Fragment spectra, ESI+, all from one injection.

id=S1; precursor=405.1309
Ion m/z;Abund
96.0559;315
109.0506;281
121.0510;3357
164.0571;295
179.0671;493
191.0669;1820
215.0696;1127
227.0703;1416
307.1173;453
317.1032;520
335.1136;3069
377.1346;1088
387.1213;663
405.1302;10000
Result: Losses from the precursor: H2O to 387.1213. By mass alone: 164.0571 C6H6N5O+, 121.0510 C5H5N4+, 109.0506 C4H5N4+, 96.0559 C4H6N3+. Retention time: 98 s.

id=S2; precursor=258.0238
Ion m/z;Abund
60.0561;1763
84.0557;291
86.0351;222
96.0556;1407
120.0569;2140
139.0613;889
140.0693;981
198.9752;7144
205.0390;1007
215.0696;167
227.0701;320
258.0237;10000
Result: Ranked ion formulas (unconfirmed): C9H13BrN3O+ (58% of fragment height); C9H8NO8+ (29% of fragment height). Under C9H13BrN3O+: fragments: 198.9752 C8H8BrO+, 96.0556 C4H6N3+, 84.0557 C3H6N3+. Retention time: 99 s.

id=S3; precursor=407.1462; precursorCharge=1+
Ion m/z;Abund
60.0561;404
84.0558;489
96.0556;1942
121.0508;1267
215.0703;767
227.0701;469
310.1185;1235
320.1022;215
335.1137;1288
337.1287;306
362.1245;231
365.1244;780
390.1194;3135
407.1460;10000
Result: Ranked ion formulas (unconfirmed): C20H19N6O4+ (100% of fragment height). Top candidate: [M+H]+ of C20H18N6O4. Under C20H19N6O4+: peaks explained: 390.1194 C20H16N5O4+, 365.1244 C19H17N4O4+, 362.1245 C19H16N5O3+, 337.1287 C18H17N4O3+, 335.1137 C18H15N4O3+, 320.1022 C18H14N3O3+, 310.1185 C17H16N3O3+, 227.0701 C14H11O3+, 215.0703 C13H11O3+, 121.0508 C5H5N4+, 96.0556 C4H6N3+, 84.0558 C3H6N3+. Losses from the precursor: NH3 to 390.1194. Retention time: 99 s.

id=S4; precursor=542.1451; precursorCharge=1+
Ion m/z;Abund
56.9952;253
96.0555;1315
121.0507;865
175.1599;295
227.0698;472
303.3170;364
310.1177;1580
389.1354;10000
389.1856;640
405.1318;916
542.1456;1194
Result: Ranked ion formulas (unconfirmed): C23H24N7O7S+ (84% of fragment height). By mass alone: 121.0507 C5H5N4+, 96.0555 C4H6N3+. Retention time: 100 s.

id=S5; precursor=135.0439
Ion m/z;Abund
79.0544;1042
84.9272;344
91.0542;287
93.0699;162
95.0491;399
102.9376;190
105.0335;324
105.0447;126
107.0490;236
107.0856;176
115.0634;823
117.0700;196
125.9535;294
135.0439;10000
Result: Best ion formula, uncertain: C8H7O2+. This spectrum alone may not be enough to confirm it. Retention time: 100 s.

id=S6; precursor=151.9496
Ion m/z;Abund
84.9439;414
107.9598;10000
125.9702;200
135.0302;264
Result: Reads as inorganic or metal-containing ion. (p = 0.80). Retention time: 100 s.

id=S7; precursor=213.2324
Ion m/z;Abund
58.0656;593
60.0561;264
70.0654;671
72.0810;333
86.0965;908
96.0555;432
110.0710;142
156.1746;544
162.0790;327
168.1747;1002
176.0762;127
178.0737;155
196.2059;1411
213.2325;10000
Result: Tentatively CCCCCC=CCCCNCCCN or a related isomer (C13H28N2, [M+H]+). (p = 0.54). Retention time: 101 s.
Annotated peaks: m/z 58.0656 C3H8N+; m/z 70.0654 C4H8N+; m/z 72.0810 C4H10N+; m/z 86.0965 C5H12N+; m/z 156.1746 C10H22N+ (C3H7N lost); m/z 168.1747 C11H22N+ (C2H7N lost); m/z 196.2059 C13H26N+ (NH3 lost); m/z 213.2325 C13H29N2+ (precursor)
Structure candidates for C13H28N2 [M+H]+, most likely first: 0.54 CCCCCC=CCCCNCCCN; 0.06 3-[(3R)-3-methylazecan-1-yl]propan-1-amine, CC1CCCCCCCN(CCCN)C1; 0.40 none of these

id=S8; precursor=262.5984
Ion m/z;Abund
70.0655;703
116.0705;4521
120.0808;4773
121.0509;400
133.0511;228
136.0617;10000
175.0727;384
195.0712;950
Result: No annotation. Retention time: 101 s.

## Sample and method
Source given for the study: environmental samples
MS platform: Q Exactive
This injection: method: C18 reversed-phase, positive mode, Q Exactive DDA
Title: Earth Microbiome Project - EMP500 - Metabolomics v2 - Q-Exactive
